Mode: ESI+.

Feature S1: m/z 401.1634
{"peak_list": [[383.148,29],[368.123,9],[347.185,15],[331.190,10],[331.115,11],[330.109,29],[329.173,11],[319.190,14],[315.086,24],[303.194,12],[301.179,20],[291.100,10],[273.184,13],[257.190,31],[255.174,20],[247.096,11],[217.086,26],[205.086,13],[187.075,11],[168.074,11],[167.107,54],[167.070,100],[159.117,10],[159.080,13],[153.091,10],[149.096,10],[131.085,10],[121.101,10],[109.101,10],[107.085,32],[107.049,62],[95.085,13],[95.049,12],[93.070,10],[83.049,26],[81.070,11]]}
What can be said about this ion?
Small ions: 159.117 C12H15+, 131.085 C10H11+, 121.101 C9H13+, 109.101 C8H13+, 107.085 C8H11+, 95.085 C7H11+, 93.070 C7H9+, 83.049 C5H7O+, 81.070 C6H9+. Ranked ion formulas (unconfirmed): C20H25N4O3S+ 0.26. tR 3.4 min.

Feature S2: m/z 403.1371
{"peak_list": [[353.102,31,"C20H17O6+ (loss of CH6O2)"],[349.200,14],[331.189,12],[321.206,11],[303.195,10],[295.095,15,"C18H15O4+"],[231.066,11,"C13H11O4+"],[219.065,12,"C12H11O4+"],[193.084,20],[193.050,39,"C10H9O4+"],[192.078,100,"C11H12O3+•"],[191.070,37,"C11H11O3+"],[181.050,19,"C9H9O4+"],[180.078,18,"C10H12O3+•"],[179.071,13,"C10H11O3+"],[177.055,38,"C10H9O3+"],[167.107,45,"C10H15O2+"],[167.070,80,"C9H11O3+"],[165.055,79,"C9H9O3+"],[161.060,43,"C10H9O2+"],[161.023,12,"C9H5O3+"],[160.052,17,"C10H8O2+•"],[153.055,25,"C8H9O3+"],[149.060,14,"C9H9O2+"],[147.044,16,"C9H7O2+"],[137.060,41,"C8H9O2+"],[133.028,18,"C8H5O2+"],[132.057,18,"C9H8O+•"],[131.049,18,"C9H7O+"],[121.065,10,"C8H9O+"],[121.028,14,"C7H5O2+"],[107.086,21,"C8H11+"],[107.049,21,"C7H7O+"],[95.085,12,"C7H11+"],[93.070,11,"C7H9+"],[81.070,11,"C6H9+"]]}
What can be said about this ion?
Tentatively Bilagrewin, COc1cc(C2Oc3cc(C=CC=O)cc(OC)c3OC2CO)cc(OC)c1O or a related isomer (C21H22O8, [M+H]+). tR 3.4 min.
Possible structures for C21H22O8 [M+H]+ (probability): Bilagrewin, COc1cc(C2Oc3cc(C=CC=O)cc(OC)c3OC2CO)cc(OC)c1O, p=0.24; none of these, p=0.76

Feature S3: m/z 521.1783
{"peak_list": [[384.152,22],[383.149,100,"C22H23O6+"],[369.129,5],[368.125,18,"C21H20O6+•"],[353.100,8,"C20H17O6+"],[352.128,7],[351.122,15,"C21H19O5+"],[350.114,4],[337.106,8,"C20H17O5+"],[336.097,7],[323.126,10,"C20H19O4+"],[320.101,3],[319.095,7,"C20H15O4+"],[308.103,8],[307.096,5,"C19H15O4+"],[293.082,4],[292.105,4],[291.101,15,"C19H15O3+"],[290.094,5],[277.085,4,"C18H13O3+"],[276.077,5],[263.106,9,"C18H15O2+"],[262.097,3],[248.083,5],[231.102,13,"C14H15O3+"],[229.086,16,"C14H13O3+"],[201.091,7,"C13H13O2+"],[187.075,6,"C12H11O2+"],[167.070,21,"C9H11O3+"],[151.039,4],[140.068,6],[137.060,15,"C8H9O2+"],[122.032,5],[121.028,74,"C7H5O2+"],[107.049,13,"C7H7O+"],[79.055,4,"C6H7+"]]}
Identity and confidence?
C29H29O9+; most likely C29H28O9 as [M+H]+. No structure assigned. tR 3.4 min.

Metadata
Sample origin: Mus musculus
MS platform: Q Exactive
Preparation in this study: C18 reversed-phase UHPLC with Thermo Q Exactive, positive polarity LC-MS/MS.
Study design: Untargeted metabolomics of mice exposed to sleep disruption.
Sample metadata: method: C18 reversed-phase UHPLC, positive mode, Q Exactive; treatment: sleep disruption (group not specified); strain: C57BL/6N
Title: ONR MouseStudy
